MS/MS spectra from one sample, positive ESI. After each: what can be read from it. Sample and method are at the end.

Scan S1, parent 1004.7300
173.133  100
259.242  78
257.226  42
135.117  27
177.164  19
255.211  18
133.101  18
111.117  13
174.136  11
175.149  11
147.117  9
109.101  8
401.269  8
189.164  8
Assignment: Best ion formula, uncertain: C65H98NO7+. Estimated probability 0.54. Retention time: 403 s.

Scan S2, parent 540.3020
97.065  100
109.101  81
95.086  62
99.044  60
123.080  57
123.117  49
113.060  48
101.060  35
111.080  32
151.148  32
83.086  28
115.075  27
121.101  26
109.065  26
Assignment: Small ions: 151.148 C11H19+, 113.060 C6H9O2+, 111.080 C7H11O+, 109.101 C8H13+, 101.060 C5H9O2+, 99.044 C5H7O2+, 97.065 C6H9O+, 95.086 C7H11+. Formula candidates: C24H46NO12+ 0.79. Top candidate: [M+NH4]+ of C24H42O12. Retention time: 400 s.

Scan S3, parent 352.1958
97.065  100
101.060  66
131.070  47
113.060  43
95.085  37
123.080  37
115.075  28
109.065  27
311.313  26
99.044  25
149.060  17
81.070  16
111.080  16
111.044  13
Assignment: C15H30NO8+; most likely C15H26O8 as [M+NH4]+. No structure assigned. Estimated probability 0.88. Retention time: 415 s.

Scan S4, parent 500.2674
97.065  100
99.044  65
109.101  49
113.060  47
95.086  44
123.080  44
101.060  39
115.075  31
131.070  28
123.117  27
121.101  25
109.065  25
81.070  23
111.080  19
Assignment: Small ions: 115.075 C6H11O2+, 113.060 C6H9O2+, 109.101 C8H13+, 109.065 C7H9O+, 101.060 C5H9O2+, 99.044 C5H7O2+, 97.065 C6H9O+, 95.086 C7H11+. Formula candidates: C25H42NO7S+ 0.82. Retention time: 402 s.

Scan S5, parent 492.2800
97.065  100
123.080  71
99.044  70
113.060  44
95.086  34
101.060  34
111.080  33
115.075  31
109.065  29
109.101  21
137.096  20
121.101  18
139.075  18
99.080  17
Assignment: Best ion formula, uncertain: C23H42NO10+. The call may need more than this one scan. Estimated probability 0.70. Retention time: 407 s.

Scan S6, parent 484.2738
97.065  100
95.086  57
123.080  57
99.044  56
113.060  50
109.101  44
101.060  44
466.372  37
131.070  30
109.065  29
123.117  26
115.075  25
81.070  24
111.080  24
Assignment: Fragment formulas: 99.044 C5H7O2+, 97.065 C6H9O+, 95.086 C7H11+. Best ion formula, uncertain: C21H42NO11+. Estimated probability 0.63. Retention time: 407 s.

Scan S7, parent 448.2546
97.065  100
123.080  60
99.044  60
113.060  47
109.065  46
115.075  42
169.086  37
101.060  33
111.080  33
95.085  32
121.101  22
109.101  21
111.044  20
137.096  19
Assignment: Best ion formula, uncertain: C21H38NO9+. This ion alone may not settle the call. Estimated probability 0.90. Retention time: 432 s.

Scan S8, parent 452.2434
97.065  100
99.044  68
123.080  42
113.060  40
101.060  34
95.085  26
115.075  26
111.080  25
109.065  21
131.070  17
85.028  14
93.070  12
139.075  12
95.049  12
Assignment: Small ions: 115.075 C6H11O2+, 113.060 C6H9O2+, 111.080 C7H11O+, 109.065 C7H9O+, 101.060 C5H9O2+, 99.044 C5H7O2+, 97.065 C6H9O+, 95.085 C7H11+. Formula candidates: C27H34NO5+ 0.86. Retention time: 429 s.

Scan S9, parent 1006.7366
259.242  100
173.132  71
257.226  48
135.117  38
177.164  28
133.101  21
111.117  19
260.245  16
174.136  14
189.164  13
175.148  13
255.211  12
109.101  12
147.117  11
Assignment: Small ions: 173.132 C13H17+, 147.117 C11H15+, 135.117 C10H15+, 133.101 C10H13+, 111.117 C8H15+, 109.101 C8H13+. Retention time: 428 s.

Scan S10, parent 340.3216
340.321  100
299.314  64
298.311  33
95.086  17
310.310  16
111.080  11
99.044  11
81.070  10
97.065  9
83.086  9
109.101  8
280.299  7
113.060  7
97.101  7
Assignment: Precursor loses CH2O to 310.310, C2H2O to 298.311, C2H4O2 to 280.299. Best ion formula, uncertain: C21H42NO2+. Estimated probability 0.57. Retention time: 393 s.

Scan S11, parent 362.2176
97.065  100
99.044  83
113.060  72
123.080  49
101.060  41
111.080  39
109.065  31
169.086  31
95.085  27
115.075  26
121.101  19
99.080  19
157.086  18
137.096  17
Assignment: C17H32NO7+; most likely C17H28O7 as [M+NH4]+. No structure assigned. Estimated probability 0.85. Retention time: 415 s.

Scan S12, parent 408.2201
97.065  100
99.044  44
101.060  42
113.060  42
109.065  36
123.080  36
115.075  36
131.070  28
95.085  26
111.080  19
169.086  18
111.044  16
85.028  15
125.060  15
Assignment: Small ions: 115.075 C6H11O2+, 113.060 C6H9O2+, 111.080 C7H11O+, 109.065 C7H9O+, 101.060 C5H9O2+, 99.044 C5H7O2+, 97.065 C6H9O+, 95.085 C7H11+. Formula candidates: C22H34NO4S+ 0.82. Top candidate: [M+H]+ of C22H33NO4S. Retention time: 416 s.

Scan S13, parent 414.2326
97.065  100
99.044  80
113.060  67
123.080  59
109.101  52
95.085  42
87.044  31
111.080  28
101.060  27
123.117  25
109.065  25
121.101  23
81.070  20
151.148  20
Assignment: Fragment formulas: 113.060 C6H9O2+, 109.101 C8H13+, 99.044 C5H7O2+, 97.065 C6H9O+. Best ion formula, uncertain: C17H36NO10+. Estimated probability 0.59. Retention time: 421 s.

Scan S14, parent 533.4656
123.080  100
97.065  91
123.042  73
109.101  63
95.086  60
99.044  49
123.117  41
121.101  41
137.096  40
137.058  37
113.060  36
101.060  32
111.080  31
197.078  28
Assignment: Small ions: 113.060 C6H9O2+, 111.080 C7H11O+, 109.101 C8H13+, 101.060 C5H9O2+, 99.044 C5H7O2+, 97.065 C6H9O+, 95.086 C7H11+. Retention time: 421 s.

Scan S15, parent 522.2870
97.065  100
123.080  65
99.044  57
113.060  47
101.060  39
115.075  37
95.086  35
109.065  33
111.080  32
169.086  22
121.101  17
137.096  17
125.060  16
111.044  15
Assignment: Small ions: 115.075 C6H11O2+, 113.060 C6H9O2+, 111.080 C7H11O+, 109.065 C7H9O+, 101.060 C5H9O2+, 99.044 C5H7O2+, 97.065 C6H9O+, 95.086 C7H11+. Formula candidates: C28H44NO6S+ 0.18; C31H40NO6+ 0.09. Retention time: 426 s.

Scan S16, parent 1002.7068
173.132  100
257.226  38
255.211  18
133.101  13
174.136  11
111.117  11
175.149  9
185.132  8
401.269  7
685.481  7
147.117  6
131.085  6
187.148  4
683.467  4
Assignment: Small ions: 173.132 C13H17+, 147.117 C11H15+, 133.101 C10H13+, 131.085 C10H11+, 111.117 C8H15+. Retention time: 414 s.

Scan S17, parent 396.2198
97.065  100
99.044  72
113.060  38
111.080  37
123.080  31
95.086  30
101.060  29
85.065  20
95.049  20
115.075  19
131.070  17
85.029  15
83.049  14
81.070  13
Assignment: Formula candidates: C21H34NO4S+ 0.84. Top candidate: [M+H]+ of C21H33NO4S. If C21H34NO4S+: assigned ions: 113.060 C6H9O2+, 99.044 C5H7O2+, 97.065 C6H9O+. Retention time: 397 s.

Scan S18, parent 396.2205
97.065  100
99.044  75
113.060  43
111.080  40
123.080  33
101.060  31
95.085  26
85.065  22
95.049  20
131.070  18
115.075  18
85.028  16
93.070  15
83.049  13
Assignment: Formula candidates: C21H34NO4S+ 0.89. Top candidate: [M+H]+ of C21H33NO4S. If C21H34NO4S+: assigned ions: 113.060 C6H9O2+, 111.080 C7H11O+, 99.044 C5H7O2+, 97.065 C6H9O+. Retention time: 431 s.

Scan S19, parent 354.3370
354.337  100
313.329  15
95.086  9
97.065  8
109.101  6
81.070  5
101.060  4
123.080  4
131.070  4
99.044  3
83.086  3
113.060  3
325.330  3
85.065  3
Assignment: Best ion formula, uncertain: C22H44NO2+. Estimated probability 0.84. Retention time: 404 s.

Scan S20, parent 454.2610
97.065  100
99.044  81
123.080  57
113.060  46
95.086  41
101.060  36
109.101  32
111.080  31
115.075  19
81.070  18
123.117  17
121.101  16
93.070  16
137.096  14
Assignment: Small ions: 115.075 C6H11O2+, 113.060 C6H9O2+, 111.080 C7H11O+, 109.101 C8H13+, 101.060 C5H9O2+, 99.044 C5H7O2+, 97.065 C6H9O+, 95.086 C7H11+. Formula candidates: C24H40NO5S+ 0.39. Retention time: 411 s.

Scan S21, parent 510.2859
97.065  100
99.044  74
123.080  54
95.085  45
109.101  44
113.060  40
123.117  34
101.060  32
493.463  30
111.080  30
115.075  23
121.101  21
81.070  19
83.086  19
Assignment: Formula candidates: C30H40NO6+ 0.63. If C30H40NO6+: assigned ions: 99.044 C5H7O2+, 97.065 C6H9O+, 95.085 C7H11+. Retention time: 419 s.

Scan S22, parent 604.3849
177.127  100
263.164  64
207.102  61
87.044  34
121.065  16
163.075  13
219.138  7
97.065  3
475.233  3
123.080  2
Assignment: [M+NH4]+ of C34H50O8, probably Cc1cc(CCC(=O)OCCOCCOCCOC(=O)CCc2cc(C)c(O)c(C(C)(C)C)c2)cc(C(C)(C)C)c1O. Class: Benzene and substituted derivatives. Estimated probability 0.71. Retention time: 395 s.
Ranked candidates for C34H50O8 [M+NH4]+: Cc1cc(CCC(=O)OCCOCCOCCOC(=O)CCc2cc(C)c(O)c(C(C)(C)C)c2)cc(C(C)(C)C)c1O, p=0.71; none of these, p=0.29

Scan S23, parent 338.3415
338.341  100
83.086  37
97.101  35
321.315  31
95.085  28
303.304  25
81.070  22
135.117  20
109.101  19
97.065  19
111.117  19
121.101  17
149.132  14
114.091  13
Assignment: Precursor loses NH3 to 321.315, H2O + NH3 to 303.304. Peaks explained: 321.315 C22H41O+, 97.101 C7H13+, 95.085 C7H11+, 83.086 C6H11+. C22H44NO+; most likely C22H43NO as [M+H]+. No structure assigned. Estimated probability 0.97. Retention time: 421 s.

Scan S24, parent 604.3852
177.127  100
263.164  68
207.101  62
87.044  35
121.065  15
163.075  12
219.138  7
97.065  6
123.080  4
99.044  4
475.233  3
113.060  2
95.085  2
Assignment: [M+NH4]+ of C34H50O8, probably Cc1cc(CCC(=O)OCCOCCOCCOC(=O)CCc2cc(C)c(O)c(C(C)(C)C)c2)cc(C(C)(C)C)c1O. Class: Benzene and substituted derivatives. Estimated probability 0.71. Retention time: 426 s.
Ranked candidates for C34H50O8 [M+NH4]+: Cc1cc(CCC(=O)OCCOCCOCCOC(=O)CCc2cc(C)c(O)c(C(C)(C)C)c2)cc(C(C)(C)C)c1O, p=0.71; none of these, p=0.29

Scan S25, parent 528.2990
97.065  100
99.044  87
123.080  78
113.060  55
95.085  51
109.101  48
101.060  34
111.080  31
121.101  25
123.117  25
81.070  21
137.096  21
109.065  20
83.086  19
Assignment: Formula candidates: C27H46NO7S+ 0.84. Top candidate: [M+H]+ of C27H45NO7S. If C27H46NO7S+: peaks explained: 99.044 C5H7O2+, 97.065 C6H9O+. Retention time: 417 s.

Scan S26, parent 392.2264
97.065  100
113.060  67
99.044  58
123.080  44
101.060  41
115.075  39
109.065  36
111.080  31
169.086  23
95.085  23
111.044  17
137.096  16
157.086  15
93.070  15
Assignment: Best ion formula, uncertain: C18H34NO8+. Estimated probability 0.55. Retention time: 418 s.

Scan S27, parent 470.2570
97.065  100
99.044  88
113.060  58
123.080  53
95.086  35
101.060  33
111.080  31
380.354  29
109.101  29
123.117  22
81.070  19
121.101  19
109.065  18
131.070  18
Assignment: Formula candidates: C24H40NO6S+ 0.76. If C24H40NO6S+: fragments: 99.044 C5H7O2+, 97.065 C6H9O+. Retention time: 432 s.

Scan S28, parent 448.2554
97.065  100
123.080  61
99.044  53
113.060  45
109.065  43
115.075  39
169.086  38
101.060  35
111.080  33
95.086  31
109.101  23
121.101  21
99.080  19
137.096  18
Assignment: Best ion formula, uncertain: C21H38NO9+. This ion alone may not settle the call. Estimated probability 0.74. Retention time: 398 s.

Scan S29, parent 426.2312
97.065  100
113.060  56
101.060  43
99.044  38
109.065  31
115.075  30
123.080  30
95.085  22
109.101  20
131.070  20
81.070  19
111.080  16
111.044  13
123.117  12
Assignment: Formula candidates: C22H36NO5S+ 0.87. If C22H36NO5S+: assigned ions: 113.060 C6H9O2+, 97.065 C6H9O+. Retention time: 426 s.

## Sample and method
Instrument: Q Exactive
Sample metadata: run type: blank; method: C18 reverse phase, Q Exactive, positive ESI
Data set: Lab ETNP 2017 and 2018
